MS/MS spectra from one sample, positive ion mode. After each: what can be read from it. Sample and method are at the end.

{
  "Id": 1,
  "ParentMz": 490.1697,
  "peakList": [[490.174,4],[243.119,9],[242.116,46,"C15H16NO2+"],[225.111,21],[224.105,100,"C15H14NO+"],[183.064,4,"C9H11O4+"],[105.032,35,"C7H5O+"]]
}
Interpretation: Tentative composition C24H28NO10+. tR 3.0 min.

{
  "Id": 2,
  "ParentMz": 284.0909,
  "peakList": [[284.092,90,"precursor"],[280.932,5],[267.038,7],[265.105,5],[265.059,4],[263.091,4],[257.058,5],[256.060,21,"C14H10NO4+ (loss of C2H4)"],[247.134,7],[243.082,4],[234.957,4],[230.069,5],[229.066,14],[228.065,100,"C13H10NO3+ (loss of C3H4O)"],[224.101,7],[216.979,5],[173.014,11],[163.121,6],[105.028,9]]
}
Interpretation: Tentative composition C16H14NO4+. tR 3.0 min.

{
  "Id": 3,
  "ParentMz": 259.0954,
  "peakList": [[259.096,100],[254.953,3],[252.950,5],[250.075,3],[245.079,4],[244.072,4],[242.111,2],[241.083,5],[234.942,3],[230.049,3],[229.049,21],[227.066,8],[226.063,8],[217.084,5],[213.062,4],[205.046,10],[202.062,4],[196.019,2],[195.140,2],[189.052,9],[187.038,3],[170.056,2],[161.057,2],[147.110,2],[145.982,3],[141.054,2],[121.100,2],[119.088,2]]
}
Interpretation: Tentative composition C15H15O4+. tR 3.0 min.

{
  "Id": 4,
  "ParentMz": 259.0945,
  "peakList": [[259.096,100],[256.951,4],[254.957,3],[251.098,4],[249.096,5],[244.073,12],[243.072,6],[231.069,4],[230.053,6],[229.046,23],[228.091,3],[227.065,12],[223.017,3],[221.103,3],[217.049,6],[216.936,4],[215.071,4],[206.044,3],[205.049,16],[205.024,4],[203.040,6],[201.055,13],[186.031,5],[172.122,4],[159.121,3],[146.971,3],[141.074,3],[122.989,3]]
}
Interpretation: Composition C15H15O4+; not identified further. This scan alone may not settle the call. tR 3.0 min.

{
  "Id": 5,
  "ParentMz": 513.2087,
  "peakList": [[513.210,100],[511.206,1],[496.195,5],[495.199,7,"C26H32NaO8+ (loss of H2O)"],[475.222,1],[473.229,2],[470.220,5],[469.221,12],[451.206,4,"C25H32NaO6+ (loss of CH2O3)"],[439.201,2],[427.156,5],[417.185,4],[400.186,3],[399.176,11],[264.082,1],[263.087,2,"C12H16NaO5+"],[246.082,2],[245.082,3],[219.175,3],[206.079,1],[203.179,5,"C15H23+"],[203.068,2,"C12H11O3+"],[202.169,2],[201.161,11],[191.029,2,"C8H8NaO4+"],[159.115,2,"C12H15+"],[145.098,1],[115.039,3,"C5H7O3+"]]
}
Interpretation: Tentative composition C26H34NaO9+. This scan alone may not settle the call. tR 3.0 min.

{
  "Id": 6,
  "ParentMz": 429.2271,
  "peakList": [[429.225,100,"precursor"],[427.209,10],[412.224,16],[411.217,73,"C25H31O5+ (loss of H2O)"],[393.209,14],[376.198,8],[375.194,8,"C25H27O3+ (loss of 3 H2O)"],[365.209,8,"C24H29O3+ (loss of CH2O2 + H2O)"],[351.196,15,"C23H27O3+ (loss of C2H6O3)"],[341.204,9],[323.203,20],[306.189,9],[305.190,28,"C22H25O+ (loss of C3H8O5)"],[295.205,13,"C21H27O+ (loss of C4H6O5)"],[281.191,9,"C20H25O+ (loss of C5H8O5)"],[279.141,9],[263.143,8,"C19H19O+ (loss of C6H14O5)"],[249.124,15,"C18H17O+ (loss of C7H16O5)"],[201.132,8],[197.097,9],[195.118,10],[185.098,11],[173.096,9,"C12H13O+"],[169.102,10],[159.115,8,"C12H15+"],[159.079,24,"C11H11O+"],[147.118,11],[145.064,8,"C10H9O+"]]
}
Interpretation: Likely formula C25H32O6 ([M+H]+, ion C25H33O6+). tR 3.0 min.

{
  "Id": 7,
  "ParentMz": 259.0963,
  "peakList": [[259.096,100,"precursor"],[244.075,4],[241.075,3],[230.054,4],[229.048,32,"C13H9O4+ (loss of C2H6)"],[227.067,12,"C14H11O3+ (loss of CH4O)"],[226.063,3],[219.046,4],[218.055,4],[217.085,3,"C13H13O3+ (loss of C2H2O)"],[217.049,7,"C12H9O4+ (loss of C3H6)"],[216.996,2],[213.052,2,"C13H9O3+ (loss of C2H6O)"],[208.078,3],[205.047,7,"C11H9O4+ (loss of C4H6)"],[199.072,4,"C13H11O2+ (loss of C2H4O2)"],[191.061,2],[186.080,3],[186.037,4],[185.060,2,"C12H9O2+ (loss of C3H6O2)"],[183.106,2],[181.100,2,"C14H13+ (loss of CH2O4)"],[177.047,3],[161.062,3],[145.062,3],[137.128,2],[137.058,3,"C8H9O2+ (loss of C7H6O2)"],[98.975,2]]
}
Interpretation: Likely formula C15H14O4 ([M+H]+, ion C15H15O4+). tR 3.0 min.
Ranked candidates for C15H14O4 [M+H]+: 4% 4-methoxy-8,8-dimethylpyrano[2,3-f]chromen-2-one, COc1cc(=O)oc2c3c(ccc12)OC(C)(C)C=C3 | 4% Xanthoxyletin, COc1c2c(cc3oc(=O)ccc13)OC(C)(C)C=C2 | 3% 5-methoxy-2,2-dimethylpyrano[3,2-h]chromen-9-one, COc1cc2ccc(=O)oc2c2c1C=CC(C)(C)O2 | 89% none of these

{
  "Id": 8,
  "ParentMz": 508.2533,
  "peakList": [[491.237,21],[474.223,18],[473.217,100,"C26H33O8+ (loss of H2O + NH3)"],[455.206,14,"C26H31O7+ (loss of 2 H2O + NH3)"],[437.202,15],[431.208,10],[429.235,13],[428.209,13],[427.213,46],[413.193,27,"C24H29O6+ (loss of C2H9NO3)"],[411.221,13],[409.201,10,"C25H29O5+ (loss of CH9NO4)"],[395.180,11,"C24H27O5+ (loss of C2H11NO4)"],[385.198,10,"C23H29O5+ (loss of C3H9NO4)"],[377.190,35,"C21H29O6+ (loss of C5H9NO3)"],[369.210,15,"C16H33O9+ (loss of C10H5N)"],[367.187,25,"C23H27O4+ (loss of C3H11NO5)"],[351.190,12],[349.181,12,"C16H29O8+ (loss of C10H9NO)"],[289.176,10,"C18H25O3+"],[245.078,22,"C14H13O4+"],[227.106,11,"C15H15O2+"],[187.075,15,"C12H11O2+"],[169.098,11],[161.060,29,"C10H9O2+"],[145.065,11,"C10H9O+"],[133.100,11,"C10H13+"],[115.054,9,"C9H7+"]]
}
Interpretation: Tentative composition C26H38NO9+. tR 3.1 min.

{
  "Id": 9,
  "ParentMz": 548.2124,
  "peakList": [[548.211,4,"precursor"],[243.118,7],[242.116,57,"C15H16NO2+"],[225.109,13],[224.105,100,"C15H14NO+"],[105.032,19,"C7H5O+"]]
}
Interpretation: Tentative composition C27H34NO11+. This scan alone may not settle the call. tR 3.1 min.

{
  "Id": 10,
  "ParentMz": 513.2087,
  "peakList": [[513.209,100,"precursor"],[495.201,10],[494.134,4],[493.139,10],[470.218,2],[469.217,11,"C25H34NaO7+ (loss of CO2)"],[426.179,2],[417.189,3],[399.177,13],[287.086,3,"C14H16NaO5+"],[273.071,3,"C13H14NaO5+"],[246.083,9],[245.080,43,"C14H13O4+"],[227.072,5],[219.172,3],[204.072,4],[203.177,3],[203.067,6,"C10H12NaO3+"],[201.163,16,"C15H21+"],[199.076,2],[184.089,2],[175.039,10,"C10H7O3+"],[159.025,3,"C4H8NaO5+"],[146.103,2],[133.048,3,"C5H9O4+"],[127.038,4,"C6H7O3+"],[95.050,2,"C6H7O+"],[85.025,3,"C2H6NaO2+"]]
}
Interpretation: Tentative composition C26H34NaO9+. This scan alone may not settle the call. tR 3.1 min.

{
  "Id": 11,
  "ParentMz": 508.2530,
  "peakList": [[493.132,19],[491.231,15],[474.225,12],[473.215,36,"C26H33O8+ (loss of H2O + NH3)"],[469.209,6],[429.235,8],[427.212,16,"C25H31O6+ (loss of CH7NO3)"],[413.192,13,"C24H29O6+ (loss of C2H9NO3)"],[409.189,9],[377.191,12,"C21H29O6+ (loss of C5H9NO3)"],[367.192,12,"C16H31O9+ (loss of C10H7N)"],[363.202,7],[289.171,8],[273.070,15],[246.080,8],[245.080,100,"C14H13O4+"],[227.068,8,"C14H11O3+"],[213.126,11,"C15H17O+"],[203.065,11],[177.052,6,"C10H9O3+"],[175.112,7],[175.037,9,"C10H7O3+"],[161.059,13,"C10H9O2+"],[159.116,7,"C12H15+"],[159.078,7],[155.087,8],[145.050,8],[135.116,7,"C10H15+"]]
}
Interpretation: Tentative composition C26H38NO9+. tR 3.1 min.

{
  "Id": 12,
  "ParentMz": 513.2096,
  "peakList": [[513.205,48,"precursor"],[511.151,5],[493.129,13],[471.144,4],[469.217,8,"C25H34NaO7+ (loss of CO2)"],[468.172,8],[426.151,4],[399.176,6],[287.095,5],[273.083,6],[247.083,4],[246.086,15],[245.080,100,"C14H13O4+"],[227.071,8],[203.180,5],[203.070,9,"C12H11O3+"],[187.039,13,"C11H7O3+"],[175.037,19],[127.039,5,"C6H7O3+"],[109.027,4,"C6H5O2+"]]
}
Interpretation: Tentative composition C26H34NaO9+. This scan alone may not settle the call. tR 3.1 min.

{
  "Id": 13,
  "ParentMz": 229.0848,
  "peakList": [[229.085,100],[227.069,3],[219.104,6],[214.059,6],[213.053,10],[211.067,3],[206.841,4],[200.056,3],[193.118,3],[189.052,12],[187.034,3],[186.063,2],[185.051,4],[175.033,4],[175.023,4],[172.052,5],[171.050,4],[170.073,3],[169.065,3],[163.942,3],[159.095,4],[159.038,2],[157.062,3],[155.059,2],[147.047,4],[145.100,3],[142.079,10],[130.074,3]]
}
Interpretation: Tentative composition C14H13O3+. tR 3.1 min.

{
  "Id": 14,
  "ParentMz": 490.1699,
  "peakList": [[245.078,12,"C14H13O4+"],[243.119,7],[242.117,47,"C15H16NO2+"],[225.110,15],[224.106,100,"C15H14NO+"],[105.033,31,"C7H5O+"]]
}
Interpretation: Tentative composition C24H28NO10+. tR 3.1 min.

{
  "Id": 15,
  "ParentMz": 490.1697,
  "peakList": [[243.119,10],[242.116,61,"C15H16NO2+"],[225.109,16],[224.106,100,"C15H14NO+"],[105.032,19,"C7H5O+"]]
}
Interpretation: Tentative composition C24H28NO10+. tR 3.1 min.

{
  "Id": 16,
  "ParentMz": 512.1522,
  "peakList": [[512.152,100,"precursor"],[510.241,4],[510.162,4],[509.239,7],[509.182,2],[472.255,2],[472.217,6],[469.165,5],[468.164,27],[426.154,18,"C23H24NO7+ (loss of CH3NaO3)"],[408.138,3],[367.114,3],[289.050,8,"C9H14NaO9+"],[265.104,2],[264.099,8],[262.117,3,"C16H17NNaO+"],[251.132,2],[247.095,4,"C14H15O4+"],[245.100,7],[245.063,5],[244.096,22,"C14H14NO3+"],[241.082,3],[229.086,4,"C14H13O3+"],[224.105,7],[216.102,3,"C13H14NO2+"],[203.050,2,"C6H12NaO6+"],[174.055,2,"C10H8NO2+"],[145.048,2,"C6H9O4+"]]
}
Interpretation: Likely formula C24H27NO10 ([M+Na]+, ion C24H27NNaO10+). This scan alone may not settle the call. tR 3.1 min.

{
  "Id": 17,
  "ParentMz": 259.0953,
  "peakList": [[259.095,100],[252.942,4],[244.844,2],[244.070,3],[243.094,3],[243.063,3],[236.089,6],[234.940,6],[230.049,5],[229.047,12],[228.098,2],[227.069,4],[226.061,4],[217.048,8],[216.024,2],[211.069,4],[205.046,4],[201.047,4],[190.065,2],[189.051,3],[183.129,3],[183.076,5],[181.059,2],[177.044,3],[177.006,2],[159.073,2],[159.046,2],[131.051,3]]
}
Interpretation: Tentative composition C15H15O4+. tR 3.1 min.

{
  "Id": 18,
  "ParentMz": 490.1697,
  "peakList": [[480.179,5],[409.238,4],[368.178,5],[279.227,4],[247.095,9,"C14H15O4+"],[243.121,8],[242.117,38,"C15H16NO2+"],[225.109,24],[224.105,100,"C15H14NO+"],[221.152,4,"C14H21O2+"],[219.175,4,"C15H23O+"],[204.181,5],[203.177,9,"C15H23+"],[167.070,4,"C9H11O3+"],[149.096,5,"C10H13O+"],[145.048,4,"C6H9O4+"],[127.035,5],[105.032,28,"C7H5O+"]]
}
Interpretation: Likely formula C24H27NO10 ([M+H]+, ion C24H28NO10+). tR 3.2 min.
Ranked candidates for C24H27NO10 [M+H]+: 19% O=C(O)CC(=O)OCC1OC(OC(CNC(=O)c2ccccc2)c2ccccc2)C(O)C(O)C1O (in silico) | 81% none of these

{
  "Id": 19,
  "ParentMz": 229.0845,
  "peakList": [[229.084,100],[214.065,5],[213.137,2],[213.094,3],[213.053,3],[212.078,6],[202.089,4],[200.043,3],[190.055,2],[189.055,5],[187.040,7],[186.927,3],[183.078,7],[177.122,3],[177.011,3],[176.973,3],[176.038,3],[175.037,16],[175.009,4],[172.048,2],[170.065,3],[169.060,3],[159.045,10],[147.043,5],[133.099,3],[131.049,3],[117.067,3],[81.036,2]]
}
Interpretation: Tentative composition C14H13O3+. tR 3.2 min.

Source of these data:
Organism: Citrus sinensis
Instrument: maXis 4G
Preparation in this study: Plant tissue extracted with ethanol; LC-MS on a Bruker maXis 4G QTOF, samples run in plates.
Strain: Valencia
Material: Leaf
Genotype: rootstock: Swingle
Hlb disease rating: 3
Title: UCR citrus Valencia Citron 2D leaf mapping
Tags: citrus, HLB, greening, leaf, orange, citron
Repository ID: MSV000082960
